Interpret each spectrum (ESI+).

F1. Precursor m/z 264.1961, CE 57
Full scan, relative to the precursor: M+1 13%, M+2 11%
56.050 / 133
58.066 / 10000 = C3H8N+
95.061 / 116
264.197 / 1637 = C16H26NO2+ (precursor)
C16H26NO2+; most likely C16H25NO2 as [M+H]+. No structure assigned. Estimated probability 0.71. It comes off at 94 s.
Possible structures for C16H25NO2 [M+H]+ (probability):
Tramadol, COc1cccc(C2(O)CCCCC2CN(C)C)c1: 34%
something else: 66%

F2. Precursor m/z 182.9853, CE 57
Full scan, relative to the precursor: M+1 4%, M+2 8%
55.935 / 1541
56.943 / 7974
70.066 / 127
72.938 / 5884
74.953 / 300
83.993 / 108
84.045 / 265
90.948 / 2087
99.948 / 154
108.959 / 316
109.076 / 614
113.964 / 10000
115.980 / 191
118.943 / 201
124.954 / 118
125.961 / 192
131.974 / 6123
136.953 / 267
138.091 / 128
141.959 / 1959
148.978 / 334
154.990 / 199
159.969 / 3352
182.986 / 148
Likely inorganic or metal-containing ion. Estimated probability 0.80. It comes off at 96 s.

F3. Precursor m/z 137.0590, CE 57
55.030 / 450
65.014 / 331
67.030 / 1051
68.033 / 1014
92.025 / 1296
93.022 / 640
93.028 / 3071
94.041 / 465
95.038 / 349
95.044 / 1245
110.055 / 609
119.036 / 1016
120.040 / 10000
Low-mass fragments fit 92.025 C4H2N3+, 67.030 C3H3N2+. Formula: undetermined. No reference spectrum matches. The spectrum may be mixed. It comes off at 95 s.

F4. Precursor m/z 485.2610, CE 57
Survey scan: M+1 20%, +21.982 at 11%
56.050 / 739 = C3H6N+
69.070 / 215
84.045 / 5098 = C4H6NO+
86.097 / 5039 = C5H12N+
97.062 / 127
129.066 / 422 = C5H9N2O2+
132.102 / 1962 = C6H14NO2+
154.086 / 137
197.129 / 2483 = C10H17N2O2+
225.124 / 456 = C11H17N2O3+
243.134 / 10000 = C11H19N2O4+
381.694 / 130
Ion formula probably C22H37N4O8+. Likely class: Carboxylic acids and derivatives. Estimated probability 0.90. It comes off at 93 s.

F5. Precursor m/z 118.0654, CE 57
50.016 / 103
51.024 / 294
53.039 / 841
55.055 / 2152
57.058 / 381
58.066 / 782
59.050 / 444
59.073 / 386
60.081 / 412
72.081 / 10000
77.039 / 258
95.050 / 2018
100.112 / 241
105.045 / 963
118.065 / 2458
Ion formula C8H8N+; adduct and structure open. Possibly formed in the source. Much of the strong signal is not assigned to this ion. The spectrum may be mixed. It comes off at 95 s.

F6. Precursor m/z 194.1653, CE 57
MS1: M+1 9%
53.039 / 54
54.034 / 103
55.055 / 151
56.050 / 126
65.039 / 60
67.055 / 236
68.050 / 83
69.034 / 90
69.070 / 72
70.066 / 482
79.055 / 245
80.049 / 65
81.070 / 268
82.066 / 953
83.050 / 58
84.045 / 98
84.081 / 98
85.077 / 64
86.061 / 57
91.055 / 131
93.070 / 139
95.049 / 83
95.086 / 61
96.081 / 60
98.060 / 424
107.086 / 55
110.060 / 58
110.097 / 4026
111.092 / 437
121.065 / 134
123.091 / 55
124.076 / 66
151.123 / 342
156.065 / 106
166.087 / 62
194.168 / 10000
Candidate ion formulas, none certain: C11H20N3+, score 0.83. If right, neutral C11H19N3, [M+H]+. If C11H20N3+: assigned ions: 151.123 C9H15N2+, 111.092 C6H11N2+, 110.097 C7H12N+, 82.066 C5H8N+, 81.070 C6H9+, 79.055 C6H7+, 70.066 C4H8N+, 67.055 C5H7+. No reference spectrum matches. It comes off at 96 s.

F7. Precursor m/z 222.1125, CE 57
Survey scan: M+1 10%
53.039 / 103
56.050 / 105
65.039 / 115
73.053 / 156
74.061 / 105
79.055 / 530 = C6H7+
91.055 / 1835 = C7H7+
95.050 / 190
103.055 / 811 = C8H7+
104.050 / 183
105.070 / 273
107.050 / 132
115.054 / 271
116.062 / 104
116.071 / 113
117.058 / 311
117.070 / 292
118.065 / 1802 = C8H8N+
119.073 / 2712 = C8H9N+•
120.081 / 328
129.070 / 184
130.065 / 287
131.050 / 151
132.081 / 204
143.073 / 621
152.057 / 116
158.096 / 2600 = C11H12N+ (CH2O2 + H2O lost)
176.107 / 10000 = C11H14NO+ (CH2O2 lost)
176.144 / 266
222.113 / 1667 = C12H16NO3+ (precursor)
[M+H]+ of C12H15NO3; best candidate, uncertain: 2-(2-oxopropylamino)-3-phenylpropanoic acid, CC(=O)CNC(Cc1ccccc1)C(=O)O. Likely class: Carboxylic acids and derivatives. Estimated probability 0.65. It comes off at 95 s.
Possible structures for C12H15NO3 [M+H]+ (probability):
2-(2-oxopropylamino)-3-phenylpropanoic acid, CC(=O)CNC(Cc1ccccc1)C(=O)O: 65%
something else: 35%

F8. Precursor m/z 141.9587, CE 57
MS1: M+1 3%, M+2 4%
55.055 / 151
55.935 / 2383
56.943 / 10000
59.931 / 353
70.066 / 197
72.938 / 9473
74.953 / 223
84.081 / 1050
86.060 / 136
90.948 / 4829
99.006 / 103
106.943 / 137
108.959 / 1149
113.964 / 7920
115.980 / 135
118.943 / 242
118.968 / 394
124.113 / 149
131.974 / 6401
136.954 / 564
Likely inorganic or metal-containing ion. Estimated probability 0.80. It comes off at 94 s.

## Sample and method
Instrument: Thermo Q Exactive HF hybrid Orbitrap
This injection: dose: 20 µM; run type: medium control; material: bacterial growth medium; medium: Brain Heart Infusion; treatment: Tramadolhydrochloride; sample source: bacterial growth media
Data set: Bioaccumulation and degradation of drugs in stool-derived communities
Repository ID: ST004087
